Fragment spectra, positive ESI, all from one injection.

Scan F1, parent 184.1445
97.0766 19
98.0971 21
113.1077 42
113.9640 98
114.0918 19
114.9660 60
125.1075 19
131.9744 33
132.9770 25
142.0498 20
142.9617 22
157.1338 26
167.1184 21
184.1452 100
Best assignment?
Best ion formula, uncertain: C9H18N3O+. Eluted at 0.5 min.
Peak assignments: 97.0766 = C5H9N2+ (loss of C4H9NO); 98.0971 = C6H12N+ (loss of C3H6N2O); 113.1077 = C6H13N2+ (loss of C3H5NO); 114.0918 = C6H12NO+ (loss of C3H6N2); 125.1075 = C7H13N2+ (loss of C2H5NO); 157.1338 = C8H17N2O+ (loss of HCN); 167.1184 = C9H15N2O+ (loss of NH3); 184.1452 = C9H18N3O+ precursor

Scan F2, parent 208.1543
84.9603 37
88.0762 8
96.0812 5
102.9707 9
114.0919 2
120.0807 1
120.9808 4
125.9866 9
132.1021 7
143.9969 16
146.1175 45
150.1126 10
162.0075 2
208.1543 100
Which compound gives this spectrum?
Best ion formula, uncertain: C9H22NO4+. The call may need more than this one scan. Eluted at 0.8 min.
Peak assignments: 88.0762 = C4H10NO+; 96.0812 = C6H10N+; 114.0919 = C6H12NO+ (loss of C3H10O3); 132.1021 = C6H14NO2+ (loss of C3H8O2); 146.1175 = C7H16NO2+ (loss of C2H6O2); 150.1126 = C6H16NO3+ (loss of C3H6O); 208.1543 = C9H22NO4+ precursor

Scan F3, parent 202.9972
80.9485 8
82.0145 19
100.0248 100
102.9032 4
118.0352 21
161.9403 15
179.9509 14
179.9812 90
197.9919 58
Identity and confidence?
Likely magnesium adduct ion: MgC4H7N2O4S+. Eluted at 0.6 min.

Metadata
Source given for the study: environmental samples
Instrument: Q Exactive
Preparation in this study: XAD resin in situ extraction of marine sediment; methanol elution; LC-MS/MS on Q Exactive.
Extract: XAD resin in situ extraction
Material: marine sediment
Project: LC-MS/MS of XAD in situ extraction of marine sediment
